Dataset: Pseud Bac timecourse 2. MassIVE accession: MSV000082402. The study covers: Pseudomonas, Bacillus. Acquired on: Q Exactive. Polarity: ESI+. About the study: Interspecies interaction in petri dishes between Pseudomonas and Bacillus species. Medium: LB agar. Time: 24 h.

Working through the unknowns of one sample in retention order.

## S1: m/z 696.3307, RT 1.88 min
strong (>30%): 696.333 [precursor]
medium (5-30%): 679.305 [C32H44N6NaO9+ loss of NH3] 652.303 [C30H43N7NaO8+ loss of C2H4O] 651.312 [C31H44N6NaO8+ loss of CH3NO] 568.275 471.220 425.216
weak (<5%): 526.228 453.212 314.108 308.158 301.117 211.106 161.864 138.053 127.856 124.930 121.153
Annotation: [M+Na]+ of C32H47N7O9; a weak lead is CC(N)C(=O)NC(C(=O)N1CCCC1C(=O)NC(Cc1ccc(O)cc1)C(=O)N1CCCC1C(=O)NC(CCC(N)=O)C(=O)O)C(C)C or something close to it. Estimated probability 0.51.
Chance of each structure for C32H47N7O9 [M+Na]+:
- CC(N)C(=O)NC(C(=O)N1CCCC1C(=O)NC(Cc1ccc(O)cc1)C(=O)N1CCCC1C(=O)NC(CCC(N)=O)C(=O)O)C(C)C, p=0.43
- CC(=O)NCCCCC(N)C(=O)N1CCCC1C(=O)NC(Cc1ccc(O)cc1)C(=O)N1CCCC1C(=O)NC(CCC(N)=O)C(=O)O (in silico), p=0.05
- something else, p=0.52

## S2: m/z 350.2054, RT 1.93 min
strong (>30%): 350.206 [precursor] 237.121 [C10H18N2NaO3+]
medium (5-30%): 251.137 [C11H20N2NaO3+ loss of C5H9NO] 251.100 [C10H16N2NaO4+ loss of C6H13N] 233.090 [C10H14N2NaO3+] 219.111 [C10H16N2NaO2+] 154.084 [C6H13NNaO2+] 140.068 [C5H11NNaO2+] 138.053 [C5H9NNaO2+]
weak (<5%): 332.195 263.139 253.152 [C11H22N2NaO3+ loss of C5H7NO] 205.095 [C9H14N2NaO2+] 173.129 [C8H17N2O2+] 157.097 152.032 86.097
Annotation: C16H29N3NaO4+; most likely C16H29N3O4 as [M+Na]+. No structure assigned. Estimated probability 0.76.

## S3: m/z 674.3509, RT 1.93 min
strong (>30%): 244.129
medium (5-30%): 504.245 261.123 [C14H17N2O3+] 233.128 [C13H17N2O2+] 227.103 147.076 [C5H11N2O3+] 130.050 [C5H8NO3+]
weak (<5%): 268.165 171.113 143.118 136.076
Annotation: C30H49N7NaO9+; most likely C30H49N7O9 as [M+Na]+. No structure assigned. Likely class: Polypeptides. This ion alone may not settle the call. Estimated probability 0.85.

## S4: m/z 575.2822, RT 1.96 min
strong (>30%): 575.282 [precursor] 428.214 [C18H30N5O7+] 331.161 [C13H23N4O6+] 245.129 [C14H17N2O2+] 226.119 [C10H16N3O3+] 217.134 [C13H17N2O+] 120.081 [C8H10N+]
medium (5-30%): 470.239 [C24H32N5O5+] 323.171 314.134 [C13H20N3O6+] 313.151 [C13H21N4O5+] 234.109 [C8H16N3O5+] 217.082 216.098 [C8H14N3O4+] 198.124 [C9H16N3O2+] 195.113 [C10H15N2O2+] 126.055 [C6H8NO2+] 115.087 [C5H11N2O+] 101.071 [C4H9N2O+] 98.060 [C5H8NO+]
weak (<5%): 342.184 [C24H24NO+] 341.183 305.161 244.130 201.139 106.050 84.044
Annotation: [M+H]+ of C27H38N6O8; probably NC(=O)CCC(NC(=O)C1CCCN1C(=O)C1CCCN1C(=O)C(N)Cc1ccccc1)C(=O)NC(CO)C(=O)O or a near isomer. Likely class: Polypeptides. Estimated probability 0.79.
Chance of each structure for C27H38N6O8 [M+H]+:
- NC(=O)CCC(NC(=O)C1CCCN1C(=O)C1CCCN1C(=O)C(N)Cc1ccccc1)C(=O)NC(CO)C(=O)O, p=0.79
- something else, p=0.21

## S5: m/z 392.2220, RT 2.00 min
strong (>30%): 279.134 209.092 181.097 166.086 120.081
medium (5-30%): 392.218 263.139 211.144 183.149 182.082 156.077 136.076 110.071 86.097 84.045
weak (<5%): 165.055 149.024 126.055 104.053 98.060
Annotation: Small ions: 136.076 C8H10NO+, 120.081 C8H10N+, 86.097 C5H12N+, 84.045 C4H6NO+. Often a marker: 120.081 (phenylalanine immonium), 86.097 (leucine or isoleucine immonium); isomers are possible. Formula candidates: C17H34N3O5S+ (86% of fragment height). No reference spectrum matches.

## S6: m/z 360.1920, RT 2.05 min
strong (>30%): 360.192 [precursor] 263.139 [C14H19N2O3+ loss of C5H7NO] 217.134 [C13H17N2O+]
medium (5-30%): 247.111 [C18H15O+] 245.129 [C14H17N2O2+] 195.113 [C10H15N2O2+] 126.055 [C6H8NO2+] 120.081 [C8H10N+] 116.071 [C5H10NO2+] 98.060 [C5H8NO+]
weak (<5%): 229.155 167.118 167.081 166.086 86.097
Annotation: [M+H]+ of C19H25N3O4; a weak lead is Pro-Pro-Phe, O=C(O)C(Cc1ccccc1)NC(=O)C1CCCN1C(=O)C1CCCN1 or something close to it. Likely class: Polypeptides. Estimated probability 0.53.
Chance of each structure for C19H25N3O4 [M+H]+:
- Pro-Pro-Phe, O=C(O)C(Cc1ccccc1)NC(=O)C1CCCN1C(=O)C1CCCN1, p=0.40
- Pro-Phe-Pro, O=C(NC(Cc1ccccc1)C(=O)N1CCCC1C(=O)O)C1CCCN1, p=0.09
- something else, p=0.51

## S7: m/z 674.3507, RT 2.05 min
strong (>30%): 674.350 [precursor] 527.283 430.229 245.128 [C14H17N2O2+] 244.129 226.118 [C10H16N3O3+] 217.134 [C13H17N2O+] 120.081 [C8H10N+]
medium (5-30%): 657.321 [C30H46N6NaO9+ loss of NH3] 656.342 612.345 470.241 442.248 [C28H32N3O2+] 412.218 332.146 323.172 315.165 313.150 198.124 [C9H16N3O2+] 195.113 [C10H15N2O2+] 147.076 [C5H11N2O3+] 126.055 [C6H8NO2+] 118.086 [C5H12NO2+] 115.087 [C5H11N2O+] 101.071 [C4H9N2O+] 98.060 [C5H8NO+] 84.045 [C4H6NO+]
weak (<5%): 504.244 413.205 305.161 233.129 227.103 216.098 185.092 [C8H13N2O3+] 157.097 86.096
Annotation: C30H49N7NaO9+; most likely C30H49N7O9 as [M+Na]+. No structure assigned. Likely class: Polypeptides. This ion alone may not settle the call. Estimated probability 0.89.

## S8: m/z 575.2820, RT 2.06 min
strong (>30%): 575.281 [precursor] 428.214 [C18H30N5O7+] 331.161 [C13H23N4O6+] 245.128 [C14H17N2O2+] 226.119 [C10H16N3O3+] 217.134 [C13H17N2O+] 120.081 [C8H10N+]
medium (5-30%): 470.240 [C24H32N5O5+] 323.171 314.134 [C13H20N3O6+] 313.149 [C13H21N4O5+] 234.109 [C8H16N3O5+] 217.082 216.098 [C8H14N3O4+] 198.123 [C9H16N3O2+] 195.113 [C10H15N2O2+] 126.055 [C6H8NO2+] 115.087 [C5H11N2O+] 101.071 [C4H9N2O+] 98.060 [C5H8NO+]
weak (<5%): 342.180 199.070 106.050 [C3H8NO3+] 86.096 84.044 [C4H6NO+]
Annotation: [M+H]+ of C27H38N6O8; probably NC(=O)CCC(NC(=O)C1CCCN1C(=O)C1CCCN1C(=O)C(N)Cc1ccccc1)C(=O)NC(CO)C(=O)O or a near isomer. Likely class: Polypeptides. Estimated probability 0.79.
Chance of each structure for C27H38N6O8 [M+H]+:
- NC(=O)CCC(NC(=O)C1CCCN1C(=O)C1CCCN1C(=O)C(N)Cc1ccccc1)C(=O)NC(CO)C(=O)O, p=0.79
- something else, p=0.21

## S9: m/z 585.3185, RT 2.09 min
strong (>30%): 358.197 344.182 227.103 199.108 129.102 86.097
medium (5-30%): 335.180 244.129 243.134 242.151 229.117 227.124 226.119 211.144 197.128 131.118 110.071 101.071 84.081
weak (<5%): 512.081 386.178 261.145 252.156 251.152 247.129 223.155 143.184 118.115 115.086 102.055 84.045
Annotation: Small ions: 131.118 C6H15N2O+, 129.102 C6H13N2O+, 110.071 C5H8N3+, 101.071 C4H9N2O+, 86.097 C5H12N+, 84.081 C5H10N+. Often a marker: 110.071 (histidine immonium), 86.097 (leucine or isoleucine immonium); isomers are possible. Formula candidates: C32H45N2O8+ (96% of fragment height). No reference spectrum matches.

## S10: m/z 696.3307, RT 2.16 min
strong (>30%): 625.263 597.265 581.272 510.235 336.172
medium (5-30%): 579.255 497.204 [C25H29N4O7+] 493.207 465.215 464.231 451.198 450.237 384.117 382.176 379.195 269.093
weak (<5%): 652.302 618.453 581.364 580.242 551.257 [C26H36N6NaO6+] 519.219 398.078 390.182 [C23H24N3O3+] 364.167 346.157 323.103 294.017 252.893 251.137 169.058 [C5H10N2NaO3+] 151.048
Annotation: [M+Na]+ of C32H47N7O9; a weak lead is CC(C)C(NC(=O)C(CO)NC(=O)C(CCC(N)=O)NC(=O)C1CCCN1C(=O)C1CCCN1C(=O)C(N)Cc1ccccc1)C(=O)O or something close to it. A better scan would help confirm this. Estimated probability 0.55.
Chance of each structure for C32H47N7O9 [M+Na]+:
- CC(C)C(NC(=O)C(CO)NC(=O)C(CCC(N)=O)NC(=O)C1CCCN1C(=O)C1CCCN1C(=O)C(N)Cc1ccccc1)C(=O)O, p=0.55
- something else, p=0.45

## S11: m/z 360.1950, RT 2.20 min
strong (>30%): 229.155 [C11H21N2O3+] 104.053 [C4H10NS+]
medium (5-30%): 360.195 [precursor] 229.101 [C10H17N2O2S+] 201.106 [C9H17N2OS+] 181.097 [C9H13N2O2+] 86.097 [C5H12N+]
weak (<5%): 342.184 217.133 132.102
Annotation: [M+H]+ of C16H29N3O4S; a weak lead is Met-Pro-Ile, CCC(C)C(NC(=O)C1CCCN1C(=O)C(N)CCSC)C(=O)O or something close to it. Estimated probability 0.52.
Chance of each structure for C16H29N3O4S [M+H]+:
- Met-Pro-Ile, CCC(C)C(NC(=O)C1CCCN1C(=O)C(N)CCSC)C(=O)O, p=0.22
- Met-Pro-Leu, CSCCC(N)C(=O)N1CCCC1C(=O)NC(CC(C)C)C(=O)O, p=0.17
- something else, p=0.61

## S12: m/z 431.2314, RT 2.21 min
strong (>30%): 247.111 [C10H19N2O3S+] 169.097 [C8H13N2O2+] 120.081 [C8H10N+]
medium (5-30%): 431.230 [precursor] 316.166 [C17H22N3O3+] 263.139 [C14H19N2O3+] 245.129 217.134 [C13H17N2O+] 157.134 [C8H17N2O+] 141.102 [C7H13N2O+] 116.071 [C5H10NO2+] 86.097 [C5H12N+]
weak (<5%): 360.192 185.128 150.058
Annotation: [M+H]+ of C19H34N4O5S; a weak lead is CCC(C)C(NC(=O)C(C)N)C(=O)N1CCCC1C(=O)NC(CCSC)C(=O)O or something close to it. Likely class: Polypeptides. Estimated probability 0.51.
Chance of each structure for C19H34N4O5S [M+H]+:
- CCC(C)C(NC(=O)C(C)N)C(=O)N1CCCC1C(=O)NC(CCSC)C(=O)O, p=0.35
- CSCCC(NC(=O)C1CCCN1C(=O)C(CC(C)C)NC(=O)C(C)N)C(=O)O, p=0.18
- something else, p=0.47

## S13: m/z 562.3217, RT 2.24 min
strong (>30%): 562.321 [precursor]
medium (5-30%): 500.321 [C25H43N5NaO4+ loss of CH2O3] 461.273 415.268 348.190
weak (<5%): 544.311 [C26H43N5NaO6+ loss of H2O] 518.292 443.263 387.237 350.171 [C17H24N3O5+] 334.175 330.178 302.183 290.184 261.124 253.119 251.137 [C11H20N2NaO3+] 245.129 233.128 [C13H17N2O2+] 217.134 [C13H17N2O+] 138.052 [C5H9NNaO2+] 136.076 [C8H10NO+] 120.081 86.097 [C5H12N+]
Annotation: [M+Na]+ of C26H45N5O7; a weak lead is CCC(C)C(N)C(=O)N1CCCC1C(=O)N1CCCC1C(=O)NC(CC(C)C)C(=O)NC(C(=O)O)C(C)O or something close to it. Likely class: Polypeptides. Estimated probability 0.52.
Chance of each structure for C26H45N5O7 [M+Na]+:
- CCC(C)C(N)C(=O)N1CCCC1C(=O)N1CCCC1C(=O)NC(CC(C)C)C(=O)NC(C(=O)O)C(C)O, p=0.26
- CCC(C)C(N)C(=O)N1CCCC1C(=O)N1CCCC1C(=O)NC(C(=O)NC(C(=O)O)C(C)O)C(C)CC (in silico), p=0.05
- CC(C)CC(N)C(=O)N1CCCC1C(=O)N1CCCC1C(=O)NC(CC(C)C)C(=O)NC(C(=O)O)C(C)O (in silico), p=0.03
- CCC(C)C(NC(=O)C1CCCN1C(=O)C1CCCN1C(=O)C(N)CC(C)C)C(=O)NC(C(=O)O)C(C)O (in silico), p=0.03
- something else, p=0.63

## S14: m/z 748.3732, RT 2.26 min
strong (>30%): 748.370 [precursor] 244.166 [C11H22N3O3+] 217.134 [C13H17N2O+] 129.102 [C6H13N2O+]
medium (5-30%): 730.355 488.286 340.130 261.090 245.129 [C14H17N2O2+] 233.095 226.155 [C11H20N3O2+] 185.092 [C8H13N2O3+] 167.081 [C8H11N2O2+] 147.113 [C6H15N2O2+] 130.086 [C6H12NO2+] 116.071 [C5H10NO2+] 101.107 [C5H13N2+] 84.081 [C5H10N+]
weak (<5%): 619.327 407.699 391.238 383.046 333.147 229.153 227.102 [C10H15N2O4+] 199.108 120.081 102.055 84.044
Annotation: [M+H]+ of C35H53N7O9S; probably CSCCC(NC(=O)C(N)CCC(=O)O)C(=O)N1CCCC1C(=O)NC(Cc1ccccc1)C(=O)N1CCCC1C(=O)NC(CCCCN)C(=O)O or a near isomer. Likely class: Polypeptides. Estimated probability 0.78.
Chance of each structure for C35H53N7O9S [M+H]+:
- CSCCC(NC(=O)C(N)CCC(=O)O)C(=O)N1CCCC1C(=O)NC(Cc1ccccc1)C(=O)N1CCCC1C(=O)NC(CCCCN)C(=O)O, p=0.78
- something else, p=0.22

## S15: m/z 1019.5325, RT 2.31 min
strong (>30%): 544.277 266.124 249.098 155.092 [C6H11N4O+] 110.071 [C5H8N3+]
medium (5-30%): 1019.538 [precursor] 782.292 [C30H44N11O12S+] 578.891 476.265 395.230 377.215 296.160 278.150 201.125 199.108 183.150 181.097 126.055 [C6H8NO2+] 86.096 [C5H12N+]
weak (<5%): 447.227 98.060 [C5H8NO+]
Annotation: Ion formula probably C46H75N12O12S+. Estimated probability 0.62.
